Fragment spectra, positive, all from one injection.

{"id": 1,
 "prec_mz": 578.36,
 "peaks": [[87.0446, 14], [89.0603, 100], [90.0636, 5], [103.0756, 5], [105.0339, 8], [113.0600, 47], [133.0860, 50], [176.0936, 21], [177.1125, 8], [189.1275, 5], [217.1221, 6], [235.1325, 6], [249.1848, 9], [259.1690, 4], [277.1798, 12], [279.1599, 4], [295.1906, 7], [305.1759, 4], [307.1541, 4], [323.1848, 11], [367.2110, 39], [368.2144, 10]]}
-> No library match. Formula: undetermined. Fragments with one fitting formula: 113.0600 C6H9O2+, 89.0603 C4H9O2+, 87.0446 C4H7O2+. Possible markers: 89.0603 (polyethylene glycol unit). Retention 10.8 min.

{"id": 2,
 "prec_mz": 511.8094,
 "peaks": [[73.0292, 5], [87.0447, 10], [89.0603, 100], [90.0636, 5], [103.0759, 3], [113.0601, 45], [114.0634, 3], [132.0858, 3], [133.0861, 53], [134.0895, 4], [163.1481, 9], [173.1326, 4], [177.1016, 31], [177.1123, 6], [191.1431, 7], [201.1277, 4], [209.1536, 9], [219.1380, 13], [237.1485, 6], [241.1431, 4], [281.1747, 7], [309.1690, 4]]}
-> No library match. Formula: undetermined. Fragments with one fitting formula: 113.0601 C6H9O2+, 89.0603 C4H9O2+, 87.0447 C4H7O2+, 73.0292 C3H5O2+. Possible markers: 89.0603 (polyethylene glycol unit). Retention 10.7 min.

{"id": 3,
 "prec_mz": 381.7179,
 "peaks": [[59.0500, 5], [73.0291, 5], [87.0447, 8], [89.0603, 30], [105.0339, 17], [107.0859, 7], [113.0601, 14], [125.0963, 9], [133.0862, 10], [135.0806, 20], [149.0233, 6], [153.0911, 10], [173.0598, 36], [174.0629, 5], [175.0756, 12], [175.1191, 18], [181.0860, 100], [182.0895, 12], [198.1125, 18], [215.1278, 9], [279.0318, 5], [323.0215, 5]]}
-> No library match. Formula: undetermined. Fragments with one fitting formula: 135.0806 C9H11O+, 125.0963 C8H13O+, 113.0601 C6H9O2+, 107.0859 C8H11+, 89.0603 C4H9O2+, 87.0447 C4H7O2+, 73.0291 C3H5O2+, 59.0500 C3H7O+. Possible markers: 89.0603 (polyethylene glycol unit). Retention 10.7 min.

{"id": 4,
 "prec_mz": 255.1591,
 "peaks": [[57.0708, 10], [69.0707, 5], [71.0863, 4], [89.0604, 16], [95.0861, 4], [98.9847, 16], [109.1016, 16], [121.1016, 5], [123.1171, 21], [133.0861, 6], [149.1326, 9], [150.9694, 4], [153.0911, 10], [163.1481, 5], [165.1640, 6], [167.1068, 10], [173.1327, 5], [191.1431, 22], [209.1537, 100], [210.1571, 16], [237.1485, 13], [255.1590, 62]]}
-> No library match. Formula: undetermined. Fragments with one fitting formula: 123.1171 C9H15+, 109.1016 C8H13+, 89.0604 C4H9O2+. Possible markers: 89.0604 (polyethylene glycol unit). Retention 10.8 min.

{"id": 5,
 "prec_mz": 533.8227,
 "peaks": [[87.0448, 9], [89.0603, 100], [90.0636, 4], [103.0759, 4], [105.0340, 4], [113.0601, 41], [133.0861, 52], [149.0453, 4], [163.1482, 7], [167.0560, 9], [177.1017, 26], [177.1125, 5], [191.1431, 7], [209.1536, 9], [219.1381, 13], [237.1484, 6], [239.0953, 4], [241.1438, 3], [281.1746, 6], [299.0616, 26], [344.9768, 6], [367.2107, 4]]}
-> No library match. Formula: undetermined. Fragments with one fitting formula: 113.0601 C6H9O2+, 89.0603 C4H9O2+, 87.0448 C4H7O2+. Possible markers: 89.0603 (polyethylene glycol unit). Retention 10.8 min.

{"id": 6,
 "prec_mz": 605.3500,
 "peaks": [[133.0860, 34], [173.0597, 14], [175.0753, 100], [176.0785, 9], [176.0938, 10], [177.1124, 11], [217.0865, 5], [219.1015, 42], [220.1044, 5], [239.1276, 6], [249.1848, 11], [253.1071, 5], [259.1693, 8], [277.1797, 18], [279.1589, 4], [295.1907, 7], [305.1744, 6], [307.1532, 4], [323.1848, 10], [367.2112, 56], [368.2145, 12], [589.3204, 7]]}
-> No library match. Formula: undetermined. Retention 10.8 min.

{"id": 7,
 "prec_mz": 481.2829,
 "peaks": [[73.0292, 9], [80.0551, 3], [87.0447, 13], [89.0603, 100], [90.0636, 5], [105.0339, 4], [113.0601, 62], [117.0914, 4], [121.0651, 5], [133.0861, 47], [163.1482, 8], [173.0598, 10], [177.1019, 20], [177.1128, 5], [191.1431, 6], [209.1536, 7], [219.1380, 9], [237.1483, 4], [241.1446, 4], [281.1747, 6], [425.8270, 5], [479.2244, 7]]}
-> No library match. Formula: undetermined. Fragments with one fitting formula: 113.0601 C6H9O2+, 89.0603 C4H9O2+, 87.0447 C4H7O2+, 73.0292 C3H5O2+. Possible markers: 89.0603 (polyethylene glycol unit). Retention 10.7 min.

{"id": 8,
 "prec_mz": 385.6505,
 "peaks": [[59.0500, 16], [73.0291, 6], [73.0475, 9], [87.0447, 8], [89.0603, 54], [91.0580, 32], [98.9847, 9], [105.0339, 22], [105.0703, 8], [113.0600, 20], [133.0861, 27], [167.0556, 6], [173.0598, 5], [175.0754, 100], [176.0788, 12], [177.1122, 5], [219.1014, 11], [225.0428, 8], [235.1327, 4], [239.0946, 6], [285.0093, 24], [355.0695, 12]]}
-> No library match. Formula: undetermined. Fragments with one fitting formula: 113.0600 C6H9O2+, 105.0703 C8H9+, 89.0603 C4H9O2+, 87.0447 C4H7O2+, 73.0291 C3H5O2+, 59.0500 C3H7O+. Possible markers: 89.0603 (polyethylene glycol unit). Retention 10.7 min.

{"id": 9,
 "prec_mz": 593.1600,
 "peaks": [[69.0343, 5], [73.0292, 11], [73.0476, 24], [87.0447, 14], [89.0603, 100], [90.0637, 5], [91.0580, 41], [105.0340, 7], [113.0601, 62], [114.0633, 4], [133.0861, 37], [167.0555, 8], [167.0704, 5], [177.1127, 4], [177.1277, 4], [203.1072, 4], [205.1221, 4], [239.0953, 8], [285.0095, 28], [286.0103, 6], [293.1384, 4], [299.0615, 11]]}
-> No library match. Formula: undetermined. Fragments with one fitting formula: 113.0601 C6H9O2+, 89.0603 C4H9O2+, 87.0447 C4H7O2+, 73.0292 C3H5O2+. Possible markers: 89.0603 (polyethylene glycol unit). Retention 10.8 min.

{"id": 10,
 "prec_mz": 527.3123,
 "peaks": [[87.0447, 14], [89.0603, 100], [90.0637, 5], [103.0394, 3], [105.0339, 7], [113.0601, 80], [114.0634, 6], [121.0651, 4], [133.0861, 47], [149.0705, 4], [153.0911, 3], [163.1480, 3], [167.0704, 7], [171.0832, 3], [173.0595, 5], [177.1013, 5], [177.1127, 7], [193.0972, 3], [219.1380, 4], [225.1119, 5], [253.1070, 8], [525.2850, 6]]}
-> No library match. Formula: undetermined. Fragments with one fitting formula: 113.0601 C6H9O2+, 89.0603 C4H9O2+, 87.0447 C4H7O2+. Possible markers: 89.0603 (polyethylene glycol unit). Retention 10.7 min.

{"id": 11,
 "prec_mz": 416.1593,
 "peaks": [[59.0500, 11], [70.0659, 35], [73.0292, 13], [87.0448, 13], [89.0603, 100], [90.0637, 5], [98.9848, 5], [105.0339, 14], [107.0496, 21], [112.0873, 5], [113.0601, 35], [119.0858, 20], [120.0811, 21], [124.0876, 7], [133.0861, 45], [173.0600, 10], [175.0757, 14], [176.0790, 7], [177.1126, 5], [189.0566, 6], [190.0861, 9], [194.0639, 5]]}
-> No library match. Formula: undetermined. Fragments with one fitting formula: 124.0876 C6H10N3+, 120.0811 C8H10N+, 119.0858 C9H11+, 113.0601 C6H9O2+, 112.0873 C5H10N3+, 107.0496 C7H7O+, 89.0603 C4H9O2+, 87.0448 C4H7O2+, 73.0292 C3H5O2+, 70.0659 C4H8N+, 59.0500 C3H7O+. Possible markers: 120.0811 (phenylalanine immonium), 89.0603 (polyethylene glycol unit), 70.0659 (proline immonium). Retention 10.7 min.

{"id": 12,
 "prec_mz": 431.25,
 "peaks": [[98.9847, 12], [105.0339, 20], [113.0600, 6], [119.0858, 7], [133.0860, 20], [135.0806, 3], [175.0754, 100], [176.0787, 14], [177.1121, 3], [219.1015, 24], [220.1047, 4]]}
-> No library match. Formula: undetermined. Fragments with one fitting formula: 119.0858 C9H11+, 113.0600 C6H9O2+. Retention 10.8 min.

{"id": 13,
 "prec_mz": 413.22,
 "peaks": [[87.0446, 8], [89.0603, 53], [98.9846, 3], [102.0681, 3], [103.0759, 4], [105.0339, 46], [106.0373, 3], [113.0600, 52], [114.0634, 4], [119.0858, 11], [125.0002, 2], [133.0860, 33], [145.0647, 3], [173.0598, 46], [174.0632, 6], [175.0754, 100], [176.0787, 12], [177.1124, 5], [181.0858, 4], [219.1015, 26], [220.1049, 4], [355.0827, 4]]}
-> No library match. Formula: undetermined. Fragments with one fitting formula: 119.0858 C9H11+, 113.0600 C6H9O2+, 89.0603 C4H9O2+, 87.0446 C4H7O2+. Possible markers: 89.0603 (polyethylene glycol unit). Retention 10.8 min.

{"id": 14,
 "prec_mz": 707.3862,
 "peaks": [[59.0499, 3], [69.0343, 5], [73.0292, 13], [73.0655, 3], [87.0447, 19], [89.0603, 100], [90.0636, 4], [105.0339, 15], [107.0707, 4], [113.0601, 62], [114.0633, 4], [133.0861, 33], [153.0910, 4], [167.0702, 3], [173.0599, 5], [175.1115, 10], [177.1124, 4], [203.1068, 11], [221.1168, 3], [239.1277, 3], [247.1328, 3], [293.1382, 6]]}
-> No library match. Formula: undetermined. Fragments with one fitting formula: 113.0601 C6H9O2+, 89.0603 C4H9O2+, 87.0447 C4H7O2+, 73.0292 C3H5O2+, 69.0343 C4H5O+. Possible markers: 89.0603 (polyethylene glycol unit). Retention 10.8 min.

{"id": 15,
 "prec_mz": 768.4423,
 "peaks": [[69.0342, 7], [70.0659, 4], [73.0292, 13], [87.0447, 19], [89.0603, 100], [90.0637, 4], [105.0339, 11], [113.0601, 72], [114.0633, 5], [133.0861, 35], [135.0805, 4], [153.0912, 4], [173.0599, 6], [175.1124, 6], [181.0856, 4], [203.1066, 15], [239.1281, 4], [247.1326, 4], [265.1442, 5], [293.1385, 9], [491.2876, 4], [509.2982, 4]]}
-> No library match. Formula: undetermined. Fragments with one fitting formula: 113.0601 C6H9O2+, 89.0603 C4H9O2+, 87.0447 C4H7O2+, 73.0292 C3H5O2+, 69.0342 C4H5O+. Possible markers: 89.0603 (polyethylene glycol unit). Retention 10.8 min.

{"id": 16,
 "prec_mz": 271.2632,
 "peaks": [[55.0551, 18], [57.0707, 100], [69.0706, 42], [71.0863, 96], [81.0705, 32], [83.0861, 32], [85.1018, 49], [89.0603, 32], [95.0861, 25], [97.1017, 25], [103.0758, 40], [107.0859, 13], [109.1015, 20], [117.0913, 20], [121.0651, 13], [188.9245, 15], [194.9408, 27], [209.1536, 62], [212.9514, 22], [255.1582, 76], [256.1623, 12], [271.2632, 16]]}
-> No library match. Formula: undetermined. Fragments with one fitting formula: 117.0913 C6H13O2+, 103.0758 C5H11O2+, 97.1017 C7H13+, 89.0603 C4H9O2+, 85.1018 C6H13+, 83.0861 C6H11+, 71.0863 C5H11+, 69.0706 C5H9+. Possible markers: 89.0603 (polyethylene glycol unit). Retention 10.8 min.

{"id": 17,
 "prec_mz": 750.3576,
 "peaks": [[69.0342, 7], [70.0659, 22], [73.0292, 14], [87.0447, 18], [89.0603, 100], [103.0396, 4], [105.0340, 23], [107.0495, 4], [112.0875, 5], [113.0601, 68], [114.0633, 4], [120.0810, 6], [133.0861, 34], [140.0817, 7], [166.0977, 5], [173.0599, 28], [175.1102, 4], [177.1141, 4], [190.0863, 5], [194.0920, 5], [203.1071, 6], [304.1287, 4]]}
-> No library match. Formula: undetermined. Fragments with one fitting formula: 120.0810 C8H10N+, 113.0601 C6H9O2+, 89.0603 C4H9O2+, 87.0447 C4H7O2+, 73.0292 C3H5O2+, 70.0659 C4H8N+, 69.0342 C4H5O+. Possible markers: 89.0603 (polyethylene glycol unit), 70.0659 (proline immonium). Retention 10.7 min.

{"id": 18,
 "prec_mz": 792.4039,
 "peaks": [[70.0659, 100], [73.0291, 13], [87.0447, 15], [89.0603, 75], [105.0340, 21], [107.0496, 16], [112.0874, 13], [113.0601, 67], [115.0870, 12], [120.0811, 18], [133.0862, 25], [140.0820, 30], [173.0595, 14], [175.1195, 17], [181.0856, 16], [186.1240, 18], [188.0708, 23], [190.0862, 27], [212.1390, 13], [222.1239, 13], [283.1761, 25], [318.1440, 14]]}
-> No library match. Formula: undetermined. Fragments with one fitting formula: 120.0811 C8H10N+, 115.0870 C5H11N2O+, 113.0601 C6H9O2+, 112.0874 C5H10N3+, 107.0496 C7H7O+, 89.0603 C4H9O2+, 87.0447 C4H7O2+, 73.0291 C3H5O2+, 70.0659 C4H8N+. Possible markers: 120.0811 (phenylalanine immonium), 89.0603 (polyethylene glycol unit), 70.0659 (proline immonium). Retention 10.7 min.

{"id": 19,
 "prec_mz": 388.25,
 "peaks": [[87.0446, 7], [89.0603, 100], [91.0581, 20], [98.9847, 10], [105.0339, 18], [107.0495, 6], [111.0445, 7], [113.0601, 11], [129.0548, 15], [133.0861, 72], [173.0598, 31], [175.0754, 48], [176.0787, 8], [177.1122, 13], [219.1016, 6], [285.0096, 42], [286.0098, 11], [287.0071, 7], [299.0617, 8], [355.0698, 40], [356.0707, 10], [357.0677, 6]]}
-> Probably not a sample metabolite as such: magnesium adduct ion, MgC14H37N4O5Na+. Retention 10.7 min.

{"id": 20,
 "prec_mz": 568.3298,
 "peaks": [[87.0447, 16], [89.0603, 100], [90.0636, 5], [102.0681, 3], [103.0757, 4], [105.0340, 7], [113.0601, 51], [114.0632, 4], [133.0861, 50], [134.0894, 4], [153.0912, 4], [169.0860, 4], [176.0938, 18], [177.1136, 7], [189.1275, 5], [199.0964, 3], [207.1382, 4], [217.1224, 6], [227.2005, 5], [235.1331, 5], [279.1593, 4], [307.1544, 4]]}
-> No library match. Formula: undetermined. Fragments with one fitting formula: 113.0601 C6H9O2+, 89.0603 C4H9O2+, 87.0447 C4H7O2+. Possible markers: 89.0603 (polyethylene glycol unit). Retention 10.7 min.

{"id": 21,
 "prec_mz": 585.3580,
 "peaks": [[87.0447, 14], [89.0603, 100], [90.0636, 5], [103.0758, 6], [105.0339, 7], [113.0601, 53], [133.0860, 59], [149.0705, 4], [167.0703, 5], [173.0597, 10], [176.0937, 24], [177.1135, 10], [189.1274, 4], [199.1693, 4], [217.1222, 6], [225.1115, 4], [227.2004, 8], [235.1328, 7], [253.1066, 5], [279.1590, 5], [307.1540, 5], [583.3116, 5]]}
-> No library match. Formula: undetermined. Fragments with one fitting formula: 113.0601 C6H9O2+, 103.0758 C5H11O2+, 89.0603 C4H9O2+, 87.0447 C4H7O2+. Possible markers: 89.0603 (polyethylene glycol unit). Retention 10.7 min.

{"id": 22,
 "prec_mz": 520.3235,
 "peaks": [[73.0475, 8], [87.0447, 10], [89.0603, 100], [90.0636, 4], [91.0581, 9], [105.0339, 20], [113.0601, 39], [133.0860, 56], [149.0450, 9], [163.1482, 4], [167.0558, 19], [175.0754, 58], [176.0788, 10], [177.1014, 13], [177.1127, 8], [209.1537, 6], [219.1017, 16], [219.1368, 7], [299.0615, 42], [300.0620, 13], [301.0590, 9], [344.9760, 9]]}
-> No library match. Formula: undetermined. Fragments with one fitting formula: 149.0450 C5H9O5+, 113.0601 C6H9O2+, 89.0603 C4H9O2+, 87.0447 C4H7O2+. Possible markers: 89.0603 (polyethylene glycol unit). Retention 10.7 min.

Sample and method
Organism: Theonella swinhoei
Acquired on: Q Exactive
This injection: strain: yellow chemotype; material: whole sponge
Study: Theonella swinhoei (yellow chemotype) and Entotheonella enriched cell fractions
